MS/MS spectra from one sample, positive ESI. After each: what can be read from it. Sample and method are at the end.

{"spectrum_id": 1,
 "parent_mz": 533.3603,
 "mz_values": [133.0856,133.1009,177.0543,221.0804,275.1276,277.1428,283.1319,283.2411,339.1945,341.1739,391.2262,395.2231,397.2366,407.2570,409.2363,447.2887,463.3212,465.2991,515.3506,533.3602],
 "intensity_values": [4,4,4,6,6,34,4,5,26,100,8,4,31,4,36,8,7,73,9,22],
 "annotation": ["","C10H13+","C10H9O3+","C12H13O4+","C16H19O4+","C16H21O4+","","C21H31+","C22H27O3+ (C13H22O lost)","C21H25O4+ (C14H24 lost)","C26H31O3+ (C9H18O lost)","","C25H33O4+ (C10H16 lost)","","C26H33O4+ (C9H16 lost)","C30H39O3+ (C5H10O lost)","C31H43O3+ (C4H6O lost)","C30H41O4+ (C5H8 lost)","C35H47O3+ (H2O lost)","C35H49O4+ (precursor)"]}
Interpretation: Best ion formula, uncertain: C35H49O4+. (p = 0.87). RT = 683 s

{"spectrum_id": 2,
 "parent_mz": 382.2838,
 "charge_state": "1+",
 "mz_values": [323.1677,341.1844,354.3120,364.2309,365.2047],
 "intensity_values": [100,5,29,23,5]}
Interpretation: Best ion formula, uncertain: C24H36N3O+. A better scan would help confirm this. Much of the strong signal is not assigned to this ion. RT = 685 s

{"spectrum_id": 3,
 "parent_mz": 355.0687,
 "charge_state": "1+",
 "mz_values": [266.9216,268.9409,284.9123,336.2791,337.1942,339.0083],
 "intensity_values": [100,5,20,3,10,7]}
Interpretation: Likely inorganic or metal-containing ion. (p = 0.80). RT = 686 s

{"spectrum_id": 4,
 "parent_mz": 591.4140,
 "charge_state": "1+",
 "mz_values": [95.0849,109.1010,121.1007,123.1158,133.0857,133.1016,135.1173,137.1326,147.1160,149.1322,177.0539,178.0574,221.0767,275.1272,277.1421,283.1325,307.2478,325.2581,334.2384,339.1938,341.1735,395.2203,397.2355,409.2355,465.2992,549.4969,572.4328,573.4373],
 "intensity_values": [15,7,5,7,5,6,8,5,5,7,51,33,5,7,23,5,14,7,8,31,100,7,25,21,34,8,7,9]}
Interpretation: Fragments with one fitting formula: 149.1322 C11H17+, 123.1158 C9H15+, 121.1007 C9H13+, 109.1010 C8H13+, 95.0849 C7H11+. RT = 687 s

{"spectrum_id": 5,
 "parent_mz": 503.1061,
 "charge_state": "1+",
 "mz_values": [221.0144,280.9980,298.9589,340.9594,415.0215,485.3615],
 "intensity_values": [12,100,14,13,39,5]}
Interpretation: Likely siloxane background ion. A better scan would help confirm this. (p = 0.93). RT = 687 s

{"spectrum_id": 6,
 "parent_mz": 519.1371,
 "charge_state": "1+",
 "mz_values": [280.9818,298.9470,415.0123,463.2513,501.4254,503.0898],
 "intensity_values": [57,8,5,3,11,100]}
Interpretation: Likely siloxane background ion. A better scan would help confirm this. (p = 0.93). RT = 694 s

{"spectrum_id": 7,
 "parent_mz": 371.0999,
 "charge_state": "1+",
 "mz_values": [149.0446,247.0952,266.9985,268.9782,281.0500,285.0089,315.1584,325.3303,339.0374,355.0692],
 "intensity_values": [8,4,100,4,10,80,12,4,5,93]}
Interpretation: Likely siloxane background ion. (p = 0.95). RT = 695 s

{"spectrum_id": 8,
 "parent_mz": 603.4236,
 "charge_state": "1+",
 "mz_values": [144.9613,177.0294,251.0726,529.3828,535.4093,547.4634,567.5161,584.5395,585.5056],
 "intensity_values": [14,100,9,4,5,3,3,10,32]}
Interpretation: Best ion formula, uncertain: C36H59O7+. A better scan would help confirm this. Much of the strong signal is not assigned to this ion. RT = 698 s

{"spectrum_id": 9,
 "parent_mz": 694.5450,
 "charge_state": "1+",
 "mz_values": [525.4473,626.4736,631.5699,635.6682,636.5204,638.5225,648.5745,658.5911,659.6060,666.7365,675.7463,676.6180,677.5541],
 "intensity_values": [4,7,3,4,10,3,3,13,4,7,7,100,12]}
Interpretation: Likely inorganic or metal-containing ion. (p = 0.65). RT = 698 s

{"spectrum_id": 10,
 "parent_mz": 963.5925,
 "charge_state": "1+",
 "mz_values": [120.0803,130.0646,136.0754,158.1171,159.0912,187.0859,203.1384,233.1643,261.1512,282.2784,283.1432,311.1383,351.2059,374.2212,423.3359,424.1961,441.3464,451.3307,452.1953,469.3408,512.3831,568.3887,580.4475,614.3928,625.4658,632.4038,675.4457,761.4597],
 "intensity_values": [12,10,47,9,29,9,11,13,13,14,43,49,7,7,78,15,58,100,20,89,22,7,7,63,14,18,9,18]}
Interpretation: Fragments with one fitting formula: 159.0912 C10H11N2+, 158.1171 C8H16NO2+, 136.0754 C8H10NO+, 130.0646 C9H8N+, 120.0803 C8H10N+. RT = 699 s

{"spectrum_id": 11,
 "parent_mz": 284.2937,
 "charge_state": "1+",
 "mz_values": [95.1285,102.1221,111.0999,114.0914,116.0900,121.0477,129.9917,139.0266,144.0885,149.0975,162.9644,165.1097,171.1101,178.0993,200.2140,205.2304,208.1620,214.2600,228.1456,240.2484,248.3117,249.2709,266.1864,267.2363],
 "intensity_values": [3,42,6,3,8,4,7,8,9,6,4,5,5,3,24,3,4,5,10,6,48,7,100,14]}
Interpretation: Best ion formula, uncertain: C18H38NO+. RT = 700 s

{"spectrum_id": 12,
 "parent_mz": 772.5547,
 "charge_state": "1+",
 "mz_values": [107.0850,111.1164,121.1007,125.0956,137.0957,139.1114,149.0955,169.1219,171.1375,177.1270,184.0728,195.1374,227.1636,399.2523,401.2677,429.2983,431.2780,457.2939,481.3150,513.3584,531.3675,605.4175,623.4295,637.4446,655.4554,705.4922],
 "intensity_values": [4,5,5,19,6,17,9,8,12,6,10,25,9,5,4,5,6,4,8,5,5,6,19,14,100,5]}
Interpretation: Fragments with one fitting formula: 171.1375 C10H19O2+, 169.1219 C10H17O2+, 149.0955 C10H13O+, 139.1114 C9H15O+, 137.0957 C9H13O+, 125.0956 C8H13O+, 121.1007 C9H13+, 111.1164 C8H15+. RT = 700 s

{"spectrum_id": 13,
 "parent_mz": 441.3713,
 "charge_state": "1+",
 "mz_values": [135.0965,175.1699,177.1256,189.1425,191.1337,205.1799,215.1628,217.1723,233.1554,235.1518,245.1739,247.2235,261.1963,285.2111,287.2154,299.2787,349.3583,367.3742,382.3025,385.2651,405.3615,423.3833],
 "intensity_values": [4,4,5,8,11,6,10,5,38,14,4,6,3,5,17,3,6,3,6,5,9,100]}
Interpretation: Best ion formula, uncertain: C30H49O2+. Much of the strong signal is not assigned to this ion. RT = 702 s

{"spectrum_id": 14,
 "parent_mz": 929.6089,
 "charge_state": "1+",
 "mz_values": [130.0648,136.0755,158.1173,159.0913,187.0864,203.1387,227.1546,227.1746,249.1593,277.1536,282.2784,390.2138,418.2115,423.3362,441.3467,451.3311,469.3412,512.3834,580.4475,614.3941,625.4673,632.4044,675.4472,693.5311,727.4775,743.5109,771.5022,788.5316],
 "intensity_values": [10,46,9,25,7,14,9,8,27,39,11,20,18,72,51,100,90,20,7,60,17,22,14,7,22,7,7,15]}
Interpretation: Fragments with one fitting formula: 159.0913 C10H11N2+, 158.1173 C8H16NO2+, 136.0755 C8H10NO+, 130.0648 C9H8N+. RT = 704 s

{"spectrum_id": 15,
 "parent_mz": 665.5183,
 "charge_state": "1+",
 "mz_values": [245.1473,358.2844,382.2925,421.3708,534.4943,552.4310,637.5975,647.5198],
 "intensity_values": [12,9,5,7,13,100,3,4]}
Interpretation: Best ion formula, uncertain: C37H69N4O6+. A better scan would help confirm this. RT = 705 s

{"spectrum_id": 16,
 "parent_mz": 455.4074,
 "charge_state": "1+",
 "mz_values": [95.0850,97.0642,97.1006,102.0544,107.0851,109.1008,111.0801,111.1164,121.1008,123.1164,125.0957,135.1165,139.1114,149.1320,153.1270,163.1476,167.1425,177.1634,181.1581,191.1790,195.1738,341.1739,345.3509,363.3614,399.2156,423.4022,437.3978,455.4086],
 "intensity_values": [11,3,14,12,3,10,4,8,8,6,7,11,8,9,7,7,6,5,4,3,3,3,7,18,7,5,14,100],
 "annotation": ["C7H11+","C6H9O+","C7H13+","","C8H11+","C8H13+","C7H11O+","C8H15+","C9H13+","C9H15+","C8H13O+","C10H15+","C9H15O+","C11H17+","C10H17O+","C12H19+","C11H19O+","C13H21+","C12H21O+","C14H23+","C13H23O+","","C25H45+ (C3H10O4 lost)","C25H47O+ (C3H8O3 lost)","","","C28H53O3+ (H2O lost)","C28H55O4+ (precursor)"]}
Interpretation: C28H55O4+; most likely C28H54O4 as [M+H]+. No structure assigned. (p = 0.71). RT = 710 s

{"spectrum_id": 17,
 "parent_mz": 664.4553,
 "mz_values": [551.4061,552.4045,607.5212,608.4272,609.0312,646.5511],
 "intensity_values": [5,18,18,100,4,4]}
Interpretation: Best ion formula, uncertain: C42H64O4P+. The selected precursor is its M+1 isotope peak. RT = 711 s

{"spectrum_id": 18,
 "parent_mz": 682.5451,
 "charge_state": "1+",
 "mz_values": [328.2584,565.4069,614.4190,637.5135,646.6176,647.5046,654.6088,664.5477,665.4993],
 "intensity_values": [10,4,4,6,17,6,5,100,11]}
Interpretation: Best ion formula, uncertain: C37H72N5O6+. Another ion of the same compound would help confirm this. Much of the strong signal is not assigned to this ion. RT = 712 s

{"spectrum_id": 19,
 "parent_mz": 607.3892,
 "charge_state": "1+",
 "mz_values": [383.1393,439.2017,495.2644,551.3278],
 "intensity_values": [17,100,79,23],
 "annotation": ["C22H24O4P+","C26H32O4P+ (C12H24 lost)","C30H40O4P+ (C8H16 lost)","C34H48O4P+ (C4H8 lost)"]}
Interpretation: C38H56O4P+; most likely C38H55O4P as [M+H]+. No structure assigned. (p = 0.88). RT = 713 s.
Ranked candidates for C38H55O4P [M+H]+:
  CC(C)(C)c1ccc(OP(=O)(Oc2ccc(C(C)(C)C)cc2C(C)(C)C)Oc2ccc(C(C)(C)C)cc2C(C)(C)C)cc1 (in silico), p=0.16
  (2-tert-butylphenyl) bis(2,4-ditert-butylphenyl) phosphate, CC(C)(C)c1ccc(OP(=O)(Oc2ccccc2C(C)(C)C)Oc2ccc(C(C)(C)C)cc2C(C)(C)C)c(C(C)(C)C)c1, p=0.04
  not listed, p=0.80

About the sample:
Source given for the study: soil microbial community
Acquired on: LTQ Orbitrap Velos Pro
Time: 20 min after wet-up
Treatment: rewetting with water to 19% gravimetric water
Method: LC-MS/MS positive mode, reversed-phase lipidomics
Material: arid grassland soil
Data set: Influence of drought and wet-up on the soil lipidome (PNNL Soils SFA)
